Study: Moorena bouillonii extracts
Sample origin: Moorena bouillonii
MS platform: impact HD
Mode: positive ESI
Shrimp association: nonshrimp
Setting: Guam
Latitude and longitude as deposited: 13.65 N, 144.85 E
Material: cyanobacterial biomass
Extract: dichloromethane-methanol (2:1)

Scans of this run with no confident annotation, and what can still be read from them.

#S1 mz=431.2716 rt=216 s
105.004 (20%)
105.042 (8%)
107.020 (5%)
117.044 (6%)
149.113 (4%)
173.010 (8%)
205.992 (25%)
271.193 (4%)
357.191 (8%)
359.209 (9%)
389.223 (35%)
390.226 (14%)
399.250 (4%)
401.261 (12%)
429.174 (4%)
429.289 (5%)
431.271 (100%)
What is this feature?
Neutral losses: CH2O to 401.261, C3H6 to 389.223.

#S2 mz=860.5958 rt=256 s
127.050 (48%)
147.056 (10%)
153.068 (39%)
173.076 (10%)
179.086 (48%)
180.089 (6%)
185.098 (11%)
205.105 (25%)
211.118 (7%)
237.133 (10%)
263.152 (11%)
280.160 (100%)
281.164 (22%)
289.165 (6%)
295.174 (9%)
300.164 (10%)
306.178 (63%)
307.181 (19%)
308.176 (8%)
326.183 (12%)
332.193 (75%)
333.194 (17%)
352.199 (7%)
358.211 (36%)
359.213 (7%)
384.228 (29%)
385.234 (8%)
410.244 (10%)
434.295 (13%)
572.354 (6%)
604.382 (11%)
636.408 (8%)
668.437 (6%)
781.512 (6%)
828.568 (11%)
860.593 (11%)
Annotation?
Neutral losses: CH4O to 828.568. Low-mass fragments fit 127.050 C5H7N2O2+.

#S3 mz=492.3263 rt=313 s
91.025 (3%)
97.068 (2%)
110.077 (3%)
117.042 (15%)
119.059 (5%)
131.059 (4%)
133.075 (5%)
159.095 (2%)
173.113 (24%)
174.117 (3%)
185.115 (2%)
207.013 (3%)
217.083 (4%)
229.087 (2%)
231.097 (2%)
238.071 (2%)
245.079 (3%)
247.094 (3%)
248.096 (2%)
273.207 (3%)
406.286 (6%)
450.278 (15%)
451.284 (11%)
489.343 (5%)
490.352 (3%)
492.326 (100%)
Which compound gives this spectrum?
Neutral losses: C3H6 to 450.278. Low-mass fragments fit 133.075 C8H9N2+.

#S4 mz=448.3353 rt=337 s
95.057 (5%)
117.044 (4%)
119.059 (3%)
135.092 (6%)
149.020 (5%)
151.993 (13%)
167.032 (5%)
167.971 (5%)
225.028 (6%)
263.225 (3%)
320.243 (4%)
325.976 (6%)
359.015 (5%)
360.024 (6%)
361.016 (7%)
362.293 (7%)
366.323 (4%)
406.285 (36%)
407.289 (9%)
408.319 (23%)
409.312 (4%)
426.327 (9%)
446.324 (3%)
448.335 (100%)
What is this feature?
Low-mass fragments fit 135.092 C8H11N2+, 117.044 C7H5N2+.

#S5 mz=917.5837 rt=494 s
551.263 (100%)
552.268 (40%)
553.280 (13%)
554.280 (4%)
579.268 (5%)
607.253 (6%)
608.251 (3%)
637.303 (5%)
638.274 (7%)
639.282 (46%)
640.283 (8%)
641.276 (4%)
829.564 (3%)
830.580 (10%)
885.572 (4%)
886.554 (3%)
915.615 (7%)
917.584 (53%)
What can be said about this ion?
Peaks explained: 639.282 C36H39N4O7+, 551.263 C33H35N4O4+. Tentative composition C56H77N4O7+. (p = 0.68).
Ranked candidates for C56H76N4O7 [M+H]+: C=Cc1c(C)c2cc3nc(c4c5nc(cc6[nH]c(cc1[nH]2)c(C)c6CC)C(C)=C5C(=O)OC4(OC)C(=O)OC)C(CCC(=O)OCC=C(C)CCCC(C)CCCC(C)CCCC(C)C)C3C: 16%; C=Cc1c2[nH]c(c1C)C=C1N=C(C(=C(O)C(=O)OC)C3=NC(=CC4=NC(=C2)C(C)=C4CC)C(C)=C3C(=O)OC)C(CCC(=O)OCC=C(C)CCCC(C)CCCC(C)CCCC(C)C)C1C: 6%; something else: 78%
